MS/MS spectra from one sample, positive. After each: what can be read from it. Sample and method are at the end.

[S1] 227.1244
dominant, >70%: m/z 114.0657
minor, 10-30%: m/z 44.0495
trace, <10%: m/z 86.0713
Composition C8H15N6O2+; not identified further. Confidence 0.96. Retention time: 166 s.
Peaks:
m/z 44.0495 C2H6N+ (C6H9N5O2 lost)
m/z 86.0713 C3H8N3+ (C5H7N3O2 lost)
m/z 114.0657 C4H8N3O+ (C4H7N3O lost)

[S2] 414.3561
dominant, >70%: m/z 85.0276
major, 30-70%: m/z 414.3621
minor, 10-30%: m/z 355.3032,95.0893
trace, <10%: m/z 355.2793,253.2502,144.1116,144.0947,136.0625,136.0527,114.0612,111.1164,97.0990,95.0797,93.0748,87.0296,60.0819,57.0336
Tentative formulas, best first: C24H48NO4+, score 0.59. Assuming C24H48NO4+: fragment formulas: 253.2502 C17H33O+, 111.1164 C8H15+, 85.0276 C4H5O2+, 60.0819 C3H10N+, 57.0336 C3H5O+. Retention time: 166 s.

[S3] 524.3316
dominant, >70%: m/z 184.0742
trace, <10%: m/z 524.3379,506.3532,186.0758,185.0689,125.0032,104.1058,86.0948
Ion C25H51NO8P+, likely [M+H]+ of C25H50NO8P; structure open. Class: Glycerophospholipids. Confidence 0.82. Retention time: 166 s.
Peaks:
m/z 104.1058 C5H14NO+
m/z 524.3379 C25H51NO8P+ (precursor)

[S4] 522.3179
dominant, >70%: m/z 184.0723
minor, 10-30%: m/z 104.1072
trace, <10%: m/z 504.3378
Fragments with one fitting formula: 104.1072 C5H14NO+. Tentative formulas, best first: C25H49NO8P+, score 0.16. Retention time: 167 s.

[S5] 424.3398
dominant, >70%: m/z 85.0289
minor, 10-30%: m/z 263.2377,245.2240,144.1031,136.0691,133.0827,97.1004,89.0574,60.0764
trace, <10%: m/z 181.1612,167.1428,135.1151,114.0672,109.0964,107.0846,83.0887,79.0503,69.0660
Fragments with one fitting formula: 144.1031 C7H14NO2+, 97.1004 C7H13+, 85.0289 C4H5O2+. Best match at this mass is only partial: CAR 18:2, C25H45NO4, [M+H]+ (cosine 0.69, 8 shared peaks). Retention time: 168 s.

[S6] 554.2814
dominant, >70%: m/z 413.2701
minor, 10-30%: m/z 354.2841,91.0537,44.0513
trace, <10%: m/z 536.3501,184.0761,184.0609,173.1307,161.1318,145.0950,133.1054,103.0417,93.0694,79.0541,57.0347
Fragments with one fitting formula: 79.0541 C6H7+, 57.0347 C3H5O+. Retention time: 168 s.

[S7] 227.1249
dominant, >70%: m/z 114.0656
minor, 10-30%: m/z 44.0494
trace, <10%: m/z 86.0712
Composition C8H15N6O2+; not identified further. Confidence 0.96. Retention time: 169 s.
Peaks:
m/z 44.0494 C2H6N+ (C6H9N5O2 lost)
m/z 86.0712 C3H8N3+ (C5H7N3O2 lost)
m/z 114.0656 C4H8N3O+ (C4H7N3O lost)

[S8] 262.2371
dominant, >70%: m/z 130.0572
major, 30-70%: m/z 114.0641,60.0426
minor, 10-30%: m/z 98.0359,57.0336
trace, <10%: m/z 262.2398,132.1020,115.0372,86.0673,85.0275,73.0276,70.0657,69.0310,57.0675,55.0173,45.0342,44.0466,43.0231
Fragments with one fitting formula: 57.0336 C3H5O+. The spectrum may be mixed. Retention time: 169 s.

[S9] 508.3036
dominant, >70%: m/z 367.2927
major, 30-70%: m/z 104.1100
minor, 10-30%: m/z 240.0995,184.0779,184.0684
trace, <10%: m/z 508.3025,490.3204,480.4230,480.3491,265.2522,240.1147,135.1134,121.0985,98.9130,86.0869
Ion formula probably C24H47NO8P+. The spectrum may be mixed. Retention time: 169 s.

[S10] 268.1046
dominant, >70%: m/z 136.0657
Composition C10H14N5O4+; not identified further. This scan alone may not settle the call. Some main peaks are unassigned, so the spectrum may be mixed. Retention time: 170 s.

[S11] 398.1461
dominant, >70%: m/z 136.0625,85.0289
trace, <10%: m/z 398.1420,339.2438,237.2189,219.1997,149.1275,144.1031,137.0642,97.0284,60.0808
Fragments with one fitting formula: 144.1031 C7H14NO2+, 85.0289 C4H5O2+, 60.0808 C3H10N+. The spectrum may be mixed. Retention time: 171 s.

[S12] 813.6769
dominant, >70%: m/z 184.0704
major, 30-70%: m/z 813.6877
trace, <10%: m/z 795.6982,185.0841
Composition C47H94N2O6P+; not identified further. Retention time: 172 s.

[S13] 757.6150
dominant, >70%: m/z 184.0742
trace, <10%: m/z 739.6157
Ion C43H86N2O6P+, likely [M+H]+ of C43H85N2O6P; structure open. Class: Sphingolipids. Confidence 0.83. Retention time: 172 s.

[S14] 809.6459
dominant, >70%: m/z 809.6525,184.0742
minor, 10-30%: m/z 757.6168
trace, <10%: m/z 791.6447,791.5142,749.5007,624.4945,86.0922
Ion formula probably C47H90N2O6P+. Confidence 0.59. Retention time: 172 s.
Peaks:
m/z 757.6168 C43H86N2O6P+ (C4H4 lost)
m/z 791.6447 C47H88N2O5P+ (H2O lost)
m/z 809.6525 C47H90N2O6P+ (precursor)

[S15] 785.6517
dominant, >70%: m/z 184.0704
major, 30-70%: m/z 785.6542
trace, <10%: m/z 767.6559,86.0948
Ion formula probably C45H90N2O6P+. Retention time: 173 s.

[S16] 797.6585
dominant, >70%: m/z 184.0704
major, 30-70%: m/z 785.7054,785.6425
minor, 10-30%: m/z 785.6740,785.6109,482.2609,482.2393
Ion formula probably C46H90N2O6P+. This scan alone may not settle the call. Retention time: 173 s.

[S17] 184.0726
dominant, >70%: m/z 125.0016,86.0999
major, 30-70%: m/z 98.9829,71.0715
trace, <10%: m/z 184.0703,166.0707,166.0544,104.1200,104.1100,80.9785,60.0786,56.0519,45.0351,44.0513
Composition C5H15NO4P+; not identified further. This scan alone may not settle the call. Some main peaks are unassigned, so the spectrum may be mixed. Retention time: 173 s.

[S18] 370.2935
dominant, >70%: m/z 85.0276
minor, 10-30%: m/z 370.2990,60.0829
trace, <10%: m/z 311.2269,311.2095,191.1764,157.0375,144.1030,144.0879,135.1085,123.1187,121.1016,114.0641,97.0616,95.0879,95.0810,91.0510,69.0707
Ion formula probably C21H40NO4+. This scan alone may not settle the call. Confidence 0.78. Retention time: 173 s.
Peaks:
m/z 85.0276 C4H5O2+
m/z 121.1016 C9H13+
m/z 144.1030 C7H14NO2+
m/z 370.2990 C21H40NO4+ (precursor)

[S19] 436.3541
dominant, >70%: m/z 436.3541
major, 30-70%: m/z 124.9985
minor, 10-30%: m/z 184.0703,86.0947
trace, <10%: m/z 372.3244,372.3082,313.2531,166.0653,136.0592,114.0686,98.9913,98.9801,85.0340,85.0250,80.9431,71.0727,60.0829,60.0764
Ion formula probably C23H51NO4P+. Class: Organonitrogen compounds. Confidence 0.86. Retention time: 173 s.
Peaks:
m/z 124.9985 C2H6O4P+
m/z 436.3541 C23H51NO4P+ (precursor)

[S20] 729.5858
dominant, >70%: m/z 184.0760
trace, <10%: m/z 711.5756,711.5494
Likely the lipid SM 36:2;O2 (C41H81N2O6P, [M+H]+). This scan alone may not settle the call. Confidence 0.83. Retention time: 174 s.
Peaks:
m/z 184.0760 C12H10NO+

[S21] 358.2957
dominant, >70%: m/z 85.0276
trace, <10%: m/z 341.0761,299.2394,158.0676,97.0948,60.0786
Composition C20H40NO4+; not identified further. Class: Fatty Acyls. This scan alone may not settle the call. Confidence 0.98. Retention time: 174 s.
Peaks:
m/z 85.0276 C4H5O2+

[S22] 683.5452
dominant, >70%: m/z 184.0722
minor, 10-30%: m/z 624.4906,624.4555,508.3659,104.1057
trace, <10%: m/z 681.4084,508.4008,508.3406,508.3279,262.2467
Ion formula probably C39H76N2O5P+. Another ion of the same compound would help confirm this. Confidence 0.72. Retention time: 175 s.
Peaks:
m/z 104.1057 C5H14NO+
m/z 184.0722 C5H15NO4P+

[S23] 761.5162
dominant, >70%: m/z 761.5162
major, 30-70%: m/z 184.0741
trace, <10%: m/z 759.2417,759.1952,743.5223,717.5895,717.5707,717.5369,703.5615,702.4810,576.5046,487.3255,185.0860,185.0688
A weak lead: SM 38:8;O3, C43H73N2O7P, [M+H]+. This scan alone may not settle the call. Confidence 0.69. The spectrum may be mixed. Retention time: 175 s.
Peaks:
m/z 185.0688 C4H14N2O4P+
m/z 761.5162 C43H74N2O7P+ (precursor)

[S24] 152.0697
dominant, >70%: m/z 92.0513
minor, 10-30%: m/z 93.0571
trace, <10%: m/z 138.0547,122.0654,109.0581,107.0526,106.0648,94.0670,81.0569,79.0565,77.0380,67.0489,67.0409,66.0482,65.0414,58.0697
Composition C8H10NO2+; not identified further. This scan alone may not settle the call. Some main peaks are unassigned, so the spectrum may be mixed. Retention time: 175 s.

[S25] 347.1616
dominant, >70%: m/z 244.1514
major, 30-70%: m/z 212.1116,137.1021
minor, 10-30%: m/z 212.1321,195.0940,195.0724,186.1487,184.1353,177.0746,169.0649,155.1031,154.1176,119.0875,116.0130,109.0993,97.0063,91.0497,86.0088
No annotation. Retention time: 176 s.

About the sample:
Species: Homo sapiens
MS platform: ABI Sciex 6600 TripleTOF
Study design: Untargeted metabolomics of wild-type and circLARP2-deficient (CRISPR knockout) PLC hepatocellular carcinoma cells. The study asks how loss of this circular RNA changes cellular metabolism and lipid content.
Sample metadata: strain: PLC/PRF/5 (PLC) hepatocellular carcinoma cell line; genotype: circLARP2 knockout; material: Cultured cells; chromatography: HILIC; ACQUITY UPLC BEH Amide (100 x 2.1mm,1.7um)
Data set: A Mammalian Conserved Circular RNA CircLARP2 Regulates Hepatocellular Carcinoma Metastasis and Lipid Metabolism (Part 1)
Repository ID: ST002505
